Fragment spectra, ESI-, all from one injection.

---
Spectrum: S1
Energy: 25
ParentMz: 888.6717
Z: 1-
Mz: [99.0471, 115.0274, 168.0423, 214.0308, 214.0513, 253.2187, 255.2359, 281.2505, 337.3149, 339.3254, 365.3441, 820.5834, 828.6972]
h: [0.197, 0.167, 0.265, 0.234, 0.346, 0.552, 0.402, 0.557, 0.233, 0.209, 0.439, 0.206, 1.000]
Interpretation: Composition C49H95NO10P-; not identified further. Observed at 14.3 min.

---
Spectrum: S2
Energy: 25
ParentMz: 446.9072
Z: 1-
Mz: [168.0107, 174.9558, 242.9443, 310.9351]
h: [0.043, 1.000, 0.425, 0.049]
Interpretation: Likely inorganic or metal-containing ion. (p = 0.80). Observed at 14.3 min.

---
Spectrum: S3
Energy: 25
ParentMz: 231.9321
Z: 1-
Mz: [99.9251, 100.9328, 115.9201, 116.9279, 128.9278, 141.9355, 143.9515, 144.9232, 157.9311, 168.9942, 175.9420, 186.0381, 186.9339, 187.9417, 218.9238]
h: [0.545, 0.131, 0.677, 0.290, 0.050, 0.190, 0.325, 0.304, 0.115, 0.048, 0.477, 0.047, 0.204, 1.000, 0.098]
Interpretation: Likely inorganic or metal-containing ion. (p = 0.80). Observed at 14.3 min.

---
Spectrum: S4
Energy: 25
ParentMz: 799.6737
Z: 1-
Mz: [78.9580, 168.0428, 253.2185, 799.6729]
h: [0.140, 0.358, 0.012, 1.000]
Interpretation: C46H92N2O6P-; most likely C46H93N2O6P as [M-H]-. No structure assigned. (p = 0.72). Observed at 14.3 min.

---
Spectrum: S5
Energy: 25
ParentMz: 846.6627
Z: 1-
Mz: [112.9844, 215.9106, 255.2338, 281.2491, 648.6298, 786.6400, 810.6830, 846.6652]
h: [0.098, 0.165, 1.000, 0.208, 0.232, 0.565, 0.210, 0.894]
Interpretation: C47H93NO9P-; most likely C46H92NO7P as [M+HCOO]-. No structure assigned. Likely class: Glycerophospholipids. (p = 0.82). Observed at 14.3 min.

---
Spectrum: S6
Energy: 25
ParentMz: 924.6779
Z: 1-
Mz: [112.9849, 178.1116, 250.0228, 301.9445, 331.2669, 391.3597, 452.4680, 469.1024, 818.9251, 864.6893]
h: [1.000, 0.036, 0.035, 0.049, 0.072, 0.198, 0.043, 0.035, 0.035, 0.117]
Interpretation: Composition C50H95NNaO12-; not identified further. This ion alone may not settle the call. Observed at 14.3 min.

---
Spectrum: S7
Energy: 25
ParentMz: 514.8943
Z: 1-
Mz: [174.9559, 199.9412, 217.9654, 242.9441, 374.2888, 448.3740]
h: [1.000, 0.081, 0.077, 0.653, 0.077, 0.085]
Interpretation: Likely inorganic or metal-containing ion. (p = 0.65). Observed at 14.3 min.

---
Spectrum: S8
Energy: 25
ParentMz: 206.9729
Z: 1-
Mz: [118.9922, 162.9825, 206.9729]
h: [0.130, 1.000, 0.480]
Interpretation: Likely inorganic or metal-containing ion. (p = 0.80). Observed at 14.3 min.

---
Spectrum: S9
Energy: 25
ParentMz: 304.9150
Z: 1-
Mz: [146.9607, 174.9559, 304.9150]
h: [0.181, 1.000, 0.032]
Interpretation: Likely inorganic or metal-containing ion. (p = 0.65). Observed at 14.3 min.

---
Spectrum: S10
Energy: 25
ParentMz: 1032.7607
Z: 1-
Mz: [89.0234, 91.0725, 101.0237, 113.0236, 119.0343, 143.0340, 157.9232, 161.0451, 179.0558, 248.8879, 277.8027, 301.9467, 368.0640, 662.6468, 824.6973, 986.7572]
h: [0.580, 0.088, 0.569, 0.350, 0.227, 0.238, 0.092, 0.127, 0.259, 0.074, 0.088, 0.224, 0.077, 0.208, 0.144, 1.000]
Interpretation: Best ion formula, uncertain: C56H106NO15-. This ion alone may not settle the call. Observed at 14.3 min.

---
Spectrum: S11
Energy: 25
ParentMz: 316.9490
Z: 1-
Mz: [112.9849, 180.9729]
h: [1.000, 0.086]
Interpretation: Likely inorganic or metal-containing ion. (p = 0.80). Observed at 14.3 min.

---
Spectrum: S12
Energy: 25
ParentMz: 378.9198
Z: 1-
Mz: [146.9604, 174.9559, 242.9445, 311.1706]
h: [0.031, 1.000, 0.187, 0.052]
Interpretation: Likely inorganic or metal-containing ion. (p = 0.80). Observed at 14.3 min.

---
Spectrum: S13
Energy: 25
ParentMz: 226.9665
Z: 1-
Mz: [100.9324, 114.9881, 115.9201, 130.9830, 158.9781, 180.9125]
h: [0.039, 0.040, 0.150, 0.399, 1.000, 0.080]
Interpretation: Likely inorganic or metal-containing ion. (p = 0.80). Observed at 14.3 min.

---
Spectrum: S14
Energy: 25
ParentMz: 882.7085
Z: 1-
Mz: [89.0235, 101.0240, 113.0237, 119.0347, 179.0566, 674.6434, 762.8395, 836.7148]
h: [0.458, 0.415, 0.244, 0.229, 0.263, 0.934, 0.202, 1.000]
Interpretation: Composition C51H96NO10-; not identified further. A better scan would help confirm this. Observed at 14.3 min.

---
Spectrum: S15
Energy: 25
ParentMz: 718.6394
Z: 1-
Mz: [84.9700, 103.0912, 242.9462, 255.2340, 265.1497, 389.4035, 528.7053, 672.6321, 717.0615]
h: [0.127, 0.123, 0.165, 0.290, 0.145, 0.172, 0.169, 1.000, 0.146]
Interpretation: Best ion formula, uncertain: C45H84NO5-. A better scan would help confirm this. (p = 0.72). Observed at 14.3 min.

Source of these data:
Organism or sample type: Homo sapiens
Mass spectrometer: ABI Sciex 6600 TripleTOF
Study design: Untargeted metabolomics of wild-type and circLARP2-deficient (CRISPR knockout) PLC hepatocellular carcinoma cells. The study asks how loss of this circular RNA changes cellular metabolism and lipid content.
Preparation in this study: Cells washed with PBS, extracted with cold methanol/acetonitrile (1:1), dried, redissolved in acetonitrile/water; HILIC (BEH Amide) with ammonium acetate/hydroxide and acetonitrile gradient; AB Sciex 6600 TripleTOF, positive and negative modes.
Genotype: circLARP2 knockout
Material: Cultured cells
Strain: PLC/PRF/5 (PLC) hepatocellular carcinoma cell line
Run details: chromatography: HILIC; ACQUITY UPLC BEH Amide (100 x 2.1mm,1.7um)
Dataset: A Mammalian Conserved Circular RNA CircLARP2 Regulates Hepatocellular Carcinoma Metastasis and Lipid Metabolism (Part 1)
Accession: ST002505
